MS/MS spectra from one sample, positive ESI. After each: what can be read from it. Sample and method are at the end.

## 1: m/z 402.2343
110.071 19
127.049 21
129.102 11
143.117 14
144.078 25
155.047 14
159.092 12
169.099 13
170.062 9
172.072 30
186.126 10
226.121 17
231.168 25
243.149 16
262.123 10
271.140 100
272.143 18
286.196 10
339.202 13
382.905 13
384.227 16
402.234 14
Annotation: Neutral losses: H2O to 384.227. Formula: undetermined. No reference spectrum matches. It comes off at 3.1 min.

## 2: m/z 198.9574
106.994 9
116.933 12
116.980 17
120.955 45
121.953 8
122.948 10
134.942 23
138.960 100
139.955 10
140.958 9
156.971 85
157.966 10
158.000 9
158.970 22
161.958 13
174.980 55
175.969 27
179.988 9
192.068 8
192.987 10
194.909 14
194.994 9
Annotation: Reads as inorganic or metal-containing ion. It comes off at 4.4 min.

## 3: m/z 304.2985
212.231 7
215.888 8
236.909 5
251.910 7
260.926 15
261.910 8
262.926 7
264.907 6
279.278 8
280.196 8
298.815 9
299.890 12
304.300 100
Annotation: Ion formula probably C21H38N+. A better scan would help confirm this. It comes off at 6.6 min.

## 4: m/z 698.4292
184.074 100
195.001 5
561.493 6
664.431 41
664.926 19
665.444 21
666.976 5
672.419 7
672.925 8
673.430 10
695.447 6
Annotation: Candidate ion formulas, none certain: C37H66NO7P2+ (73% of fragment height). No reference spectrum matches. It comes off at 10.5 min.

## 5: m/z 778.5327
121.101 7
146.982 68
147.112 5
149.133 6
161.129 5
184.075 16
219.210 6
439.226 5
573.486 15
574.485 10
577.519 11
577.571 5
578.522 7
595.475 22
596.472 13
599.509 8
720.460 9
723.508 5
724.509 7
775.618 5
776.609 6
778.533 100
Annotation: Likely the lipid PC 34:3 (C42H78NO8P, [M+Na]+). Another ion of the same compound would help confirm this. It comes off at 10.7 min.
Peak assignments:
- 121.101: C9H13+
- 146.982: C2H5NaO4P+
- 149.133: C11H17+
- 720.460: C38H68NNaO8P+ (C4H10 lost)
- 778.533: C42H78NNaO8P+ precursor

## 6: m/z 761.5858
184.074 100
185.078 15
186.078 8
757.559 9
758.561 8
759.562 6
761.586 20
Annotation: A weak lead: PC 34:1, C42H82NO8P, [M+H]+. What was isolated is the M+1 isotope of that ion. It comes off at 10.7 min.

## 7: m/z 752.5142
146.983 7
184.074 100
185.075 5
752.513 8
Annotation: Candidate ion formulas, none certain: C40H76NNaO8P+ (89% of fragment height). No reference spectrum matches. It comes off at 10.8 min.

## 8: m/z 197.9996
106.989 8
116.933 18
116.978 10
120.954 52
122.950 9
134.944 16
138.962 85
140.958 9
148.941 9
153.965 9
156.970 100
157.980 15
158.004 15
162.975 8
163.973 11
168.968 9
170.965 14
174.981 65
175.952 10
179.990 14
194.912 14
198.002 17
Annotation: Reads as inorganic or metal-containing ion. It comes off at 5.9 min.

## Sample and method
MS platform: maXis
Clinical group: chronic periodontitis
Time: day 14 (visit 2)
Method: C18 reversed-phase UPLC, maXis Q-TOF, positive ESI
Dataset: Periodontitis
Repository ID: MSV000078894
